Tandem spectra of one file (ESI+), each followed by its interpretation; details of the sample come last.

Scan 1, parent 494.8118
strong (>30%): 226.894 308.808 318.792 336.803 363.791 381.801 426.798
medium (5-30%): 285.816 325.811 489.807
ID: Reads as inorganic or metal-containing ion. (p = 0.80). It comes off at 3.4 min.

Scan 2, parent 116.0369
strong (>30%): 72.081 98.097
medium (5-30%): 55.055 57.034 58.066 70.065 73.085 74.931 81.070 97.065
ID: Low-mass fragments fit 57.034 C3H5O+. Formula: undetermined. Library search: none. It comes off at 3.4 min.

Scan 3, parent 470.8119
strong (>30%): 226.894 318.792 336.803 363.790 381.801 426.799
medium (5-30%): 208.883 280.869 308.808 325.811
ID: Reads as inorganic or metal-containing ion. (p = 0.80). It comes off at 3.4 min.

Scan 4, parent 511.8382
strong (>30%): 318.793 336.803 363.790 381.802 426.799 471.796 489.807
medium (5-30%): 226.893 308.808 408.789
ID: Reads as inorganic or metal-containing ion. (p = 0.80). It comes off at 3.5 min.

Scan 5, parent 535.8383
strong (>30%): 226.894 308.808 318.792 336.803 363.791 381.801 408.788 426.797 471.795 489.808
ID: Reads as inorganic or metal-containing ion. (p = 0.80). It comes off at 3.5 min.

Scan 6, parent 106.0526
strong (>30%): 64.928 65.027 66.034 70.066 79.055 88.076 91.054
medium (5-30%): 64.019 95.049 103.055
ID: Low-mass fragments fit 66.034 C4H4N+, 64.019 C4H2N+. Formula: undetermined. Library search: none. It comes off at 3.5 min.

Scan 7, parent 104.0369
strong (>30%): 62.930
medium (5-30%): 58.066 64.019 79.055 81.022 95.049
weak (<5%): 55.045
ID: Low-mass fragments fit 64.019 C4H2N+. Formula: undetermined. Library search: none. It comes off at 3.7 min.

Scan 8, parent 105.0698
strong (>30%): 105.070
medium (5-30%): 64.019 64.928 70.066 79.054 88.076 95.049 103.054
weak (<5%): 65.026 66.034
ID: Low-mass fragments fit 103.054 C8H7+, 79.054 C6H7+. Formula: undetermined. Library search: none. It comes off at 3.7 min.

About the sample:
Acquired on: Q Exactive
Run type: blank
Project: Cheese culture extracts 20190516
